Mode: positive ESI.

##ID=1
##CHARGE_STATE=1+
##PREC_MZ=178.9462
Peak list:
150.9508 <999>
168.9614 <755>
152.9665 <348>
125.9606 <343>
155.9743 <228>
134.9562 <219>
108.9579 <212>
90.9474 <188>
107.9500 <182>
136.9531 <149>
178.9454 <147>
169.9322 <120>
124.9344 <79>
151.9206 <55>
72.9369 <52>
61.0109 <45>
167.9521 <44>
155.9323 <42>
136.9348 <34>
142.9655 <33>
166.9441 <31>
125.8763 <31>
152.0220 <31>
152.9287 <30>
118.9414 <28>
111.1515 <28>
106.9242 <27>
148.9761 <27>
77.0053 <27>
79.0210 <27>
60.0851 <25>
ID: Losses from the precursor: CO to 150.9508, CO2 to 134.9562. Elutes at 49 s.

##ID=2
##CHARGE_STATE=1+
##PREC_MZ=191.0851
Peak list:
191.0846 <999> precursor
167.9769 <178>
105.0478 <175> C3H9N2S+ (C4H6O2 lost)
71.0600 <155> C3H7N2+
167.9510 <58>
139.9821 <54>
87.0437 <43> C4H7O2+
88.0211 <24> C3H6NS+
116.9658 <20>
159.0575 <19> C6H11N2OS+ (CH4O lost)
181.0369 <13>
162.9878 <8>
154.9689 <8>
163.0270 <8>
78.8877 <8>
146.0266 <8> C5H8NO2S+ (C2H7N lost)
82.8685 <7>
185.0931 <7>
60.0502 <7>
123.1016 <7>
127.1224 <7>
153.1134 <6>
57.9604 <6>
71.9300 <6>
ID: Ion C7H15N2O2S+, likely [M+H]+ of C7H14N2O2S; structure open. This scan alone may not settle the call. Confidence 0.82. Elutes at 91 s.
Structure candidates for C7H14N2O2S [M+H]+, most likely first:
- S-[2-(3-aminopropanoylamino)ethyl] ethanethioate, CC(=O)SCCNC(=O)CCN: 34%
- CC(=O)NCCC(=O)SCCN (in silico): 3%
- other: 63%

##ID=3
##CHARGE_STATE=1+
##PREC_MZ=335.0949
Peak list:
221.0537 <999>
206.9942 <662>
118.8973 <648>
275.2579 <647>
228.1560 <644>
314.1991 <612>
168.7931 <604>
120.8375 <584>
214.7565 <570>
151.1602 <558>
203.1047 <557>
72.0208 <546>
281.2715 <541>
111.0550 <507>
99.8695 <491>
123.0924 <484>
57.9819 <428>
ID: Best ion formula, uncertain: C17H17ClFN2O2+. Elutes at 316 s.

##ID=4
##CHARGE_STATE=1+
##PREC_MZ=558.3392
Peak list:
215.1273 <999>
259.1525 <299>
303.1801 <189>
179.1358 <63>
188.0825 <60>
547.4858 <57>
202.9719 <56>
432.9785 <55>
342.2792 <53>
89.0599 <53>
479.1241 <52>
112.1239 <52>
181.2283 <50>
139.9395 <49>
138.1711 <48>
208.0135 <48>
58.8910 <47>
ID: Ranked ion formulas (unconfirmed): C32H48NO7+ 0.09. Elutes at 357 s.

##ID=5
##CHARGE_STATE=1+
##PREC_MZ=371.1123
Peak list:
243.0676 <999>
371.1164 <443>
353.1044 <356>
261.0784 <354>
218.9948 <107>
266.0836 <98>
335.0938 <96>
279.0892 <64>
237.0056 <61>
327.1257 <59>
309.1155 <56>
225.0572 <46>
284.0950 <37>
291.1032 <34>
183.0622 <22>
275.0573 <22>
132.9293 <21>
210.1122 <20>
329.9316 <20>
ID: Ranked ion formulas (unconfirmed): C19H20N2O4P+ 0.29. Elutes at 444 s.

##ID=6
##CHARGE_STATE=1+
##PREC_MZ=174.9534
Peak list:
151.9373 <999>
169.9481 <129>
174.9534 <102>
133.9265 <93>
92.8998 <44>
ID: Reads as inorganic or metal-containing ion. Confidence 0.80. Elutes at 476 s.

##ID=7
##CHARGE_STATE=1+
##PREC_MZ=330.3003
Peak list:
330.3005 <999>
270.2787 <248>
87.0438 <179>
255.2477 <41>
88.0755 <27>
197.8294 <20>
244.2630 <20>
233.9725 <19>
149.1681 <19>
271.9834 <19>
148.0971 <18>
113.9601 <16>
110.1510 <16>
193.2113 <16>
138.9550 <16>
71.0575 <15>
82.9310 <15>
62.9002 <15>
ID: Losses from the precursor: C2H4O2 to 270.2787. Ranked ion formulas (unconfirmed): C19H40NO3+ 0.34. Elutes at 503 s.

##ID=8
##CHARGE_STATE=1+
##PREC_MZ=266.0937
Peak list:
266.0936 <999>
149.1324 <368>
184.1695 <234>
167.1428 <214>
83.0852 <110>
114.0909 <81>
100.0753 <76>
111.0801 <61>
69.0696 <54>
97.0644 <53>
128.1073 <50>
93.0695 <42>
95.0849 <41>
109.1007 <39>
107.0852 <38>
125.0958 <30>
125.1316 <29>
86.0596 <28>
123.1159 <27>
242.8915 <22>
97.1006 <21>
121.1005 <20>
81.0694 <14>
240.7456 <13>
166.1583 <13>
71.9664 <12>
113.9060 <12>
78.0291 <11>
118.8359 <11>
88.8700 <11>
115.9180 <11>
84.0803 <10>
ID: No confident match or formula. Elutes at 504 s.

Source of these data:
Instrument: LTQ Orbitrap Elite
Sample metadata: run type: blank
Study: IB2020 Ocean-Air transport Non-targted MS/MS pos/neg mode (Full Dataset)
